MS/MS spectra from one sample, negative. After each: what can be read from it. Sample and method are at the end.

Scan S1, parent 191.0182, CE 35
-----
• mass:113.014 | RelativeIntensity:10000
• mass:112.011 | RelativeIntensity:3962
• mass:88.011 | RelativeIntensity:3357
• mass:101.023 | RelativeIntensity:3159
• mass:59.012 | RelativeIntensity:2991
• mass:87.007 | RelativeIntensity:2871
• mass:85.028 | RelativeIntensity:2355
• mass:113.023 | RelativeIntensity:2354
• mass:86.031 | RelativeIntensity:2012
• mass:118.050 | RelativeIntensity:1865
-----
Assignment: Ion formula probably C6H7O7-. Some main peaks are unassigned, so the spectrum may be mixed. Observed at 9.5 min.

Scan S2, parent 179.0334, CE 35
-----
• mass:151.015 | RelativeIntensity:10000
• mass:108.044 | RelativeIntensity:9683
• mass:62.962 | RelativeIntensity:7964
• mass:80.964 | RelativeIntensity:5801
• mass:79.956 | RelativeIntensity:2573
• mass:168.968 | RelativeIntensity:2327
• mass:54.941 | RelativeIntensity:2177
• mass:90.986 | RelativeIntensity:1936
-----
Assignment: Reads as inorganic or metal-containing ion. Observed at 3.5 min.

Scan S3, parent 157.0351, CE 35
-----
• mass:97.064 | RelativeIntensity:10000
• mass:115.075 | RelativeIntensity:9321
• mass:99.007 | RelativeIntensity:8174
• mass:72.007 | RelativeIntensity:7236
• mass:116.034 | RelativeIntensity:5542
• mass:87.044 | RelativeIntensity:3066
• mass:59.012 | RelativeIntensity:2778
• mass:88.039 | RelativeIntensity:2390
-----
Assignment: The ion is C4H5N4O3-. Class: Azoles. A better scan would help confirm this. Observed at 7.0 min.

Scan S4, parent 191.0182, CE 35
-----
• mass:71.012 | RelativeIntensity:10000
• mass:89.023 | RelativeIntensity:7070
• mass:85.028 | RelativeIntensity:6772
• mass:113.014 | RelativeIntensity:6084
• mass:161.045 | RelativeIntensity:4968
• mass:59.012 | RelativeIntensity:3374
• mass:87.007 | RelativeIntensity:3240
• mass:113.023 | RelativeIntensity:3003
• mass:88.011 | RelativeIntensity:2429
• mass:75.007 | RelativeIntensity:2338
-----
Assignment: Ion formula probably C6H7O7-. A better scan would help confirm this. Some main peaks are unassigned, so the spectrum may be mixed. Observed at 6.4 min.

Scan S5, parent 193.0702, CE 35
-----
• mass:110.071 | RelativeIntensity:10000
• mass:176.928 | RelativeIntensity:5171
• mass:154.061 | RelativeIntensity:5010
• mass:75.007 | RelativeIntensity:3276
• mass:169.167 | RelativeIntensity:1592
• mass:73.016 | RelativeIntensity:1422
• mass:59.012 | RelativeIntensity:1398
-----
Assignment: The ion is C7H13O6-. A better scan would help confirm this. Some main peaks are unassigned, so the spectrum may be mixed. Observed at 5.0 min.

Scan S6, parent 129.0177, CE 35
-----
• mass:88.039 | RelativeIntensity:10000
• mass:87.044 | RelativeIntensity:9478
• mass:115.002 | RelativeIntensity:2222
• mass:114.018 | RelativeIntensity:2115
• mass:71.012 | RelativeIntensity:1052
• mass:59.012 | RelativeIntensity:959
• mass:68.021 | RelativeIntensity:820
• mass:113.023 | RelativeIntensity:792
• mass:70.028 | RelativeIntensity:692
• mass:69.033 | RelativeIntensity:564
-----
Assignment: Ion formula probably C5H5O4-. Some main peaks are unassigned, so the spectrum may be mixed. Observed at 8.3 min.

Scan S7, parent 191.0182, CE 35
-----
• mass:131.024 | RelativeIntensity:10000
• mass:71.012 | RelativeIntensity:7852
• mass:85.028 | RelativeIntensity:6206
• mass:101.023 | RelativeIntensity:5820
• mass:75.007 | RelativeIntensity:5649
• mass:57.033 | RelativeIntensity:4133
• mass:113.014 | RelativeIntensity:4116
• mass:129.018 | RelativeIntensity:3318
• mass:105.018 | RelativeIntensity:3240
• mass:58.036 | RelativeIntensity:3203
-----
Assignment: Ion formula probably C6H7O7-. A better scan would help confirm this. Some main peaks are unassigned, so the spectrum may be mixed. Observed at 5.5 min.

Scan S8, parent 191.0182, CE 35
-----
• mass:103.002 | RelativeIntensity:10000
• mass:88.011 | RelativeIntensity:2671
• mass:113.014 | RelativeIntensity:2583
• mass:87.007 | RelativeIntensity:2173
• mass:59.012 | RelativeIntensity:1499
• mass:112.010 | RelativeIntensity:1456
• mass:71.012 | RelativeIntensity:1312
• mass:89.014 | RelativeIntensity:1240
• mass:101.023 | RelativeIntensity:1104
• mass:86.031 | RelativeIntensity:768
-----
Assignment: Ion formula probably C6H7O7-. Some main peaks are unassigned, so the spectrum may be mixed. Observed at 8.1 min.

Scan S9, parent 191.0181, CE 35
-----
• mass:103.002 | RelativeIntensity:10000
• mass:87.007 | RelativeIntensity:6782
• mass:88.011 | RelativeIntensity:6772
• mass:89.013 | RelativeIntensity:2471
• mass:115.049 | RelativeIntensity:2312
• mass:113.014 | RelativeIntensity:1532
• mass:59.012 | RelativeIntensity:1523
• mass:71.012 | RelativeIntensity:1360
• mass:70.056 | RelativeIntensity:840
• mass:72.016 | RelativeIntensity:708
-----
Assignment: C6H7O7-; most likely C6H8O7 as [M-H]-. No structure assigned. Some main peaks are unassigned, so the spectrum may be mixed. Observed at 8.5 min.

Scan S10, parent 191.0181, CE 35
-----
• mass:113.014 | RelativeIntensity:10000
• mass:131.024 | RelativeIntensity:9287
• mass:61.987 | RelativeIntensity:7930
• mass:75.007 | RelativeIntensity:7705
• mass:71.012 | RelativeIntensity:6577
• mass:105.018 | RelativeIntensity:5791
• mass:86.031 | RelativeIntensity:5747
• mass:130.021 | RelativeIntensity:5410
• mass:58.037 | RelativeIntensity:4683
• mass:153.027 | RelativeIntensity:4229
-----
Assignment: Ion formula probably C6H7O7-. A better scan would help confirm this. Some main peaks are unassigned, so the spectrum may be mixed. Observed at 6.0 min.

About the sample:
Sample origin: Mus musculus
MS platform: Thermo Q Exactive Orbitrap
Sample metadata: health: normal pregnancy (euglycemic); time: embryonic day 15; treatment: 13C-glucose infusion of dam for 3 hours; genotype: wild type dam; material: maternal serum
Data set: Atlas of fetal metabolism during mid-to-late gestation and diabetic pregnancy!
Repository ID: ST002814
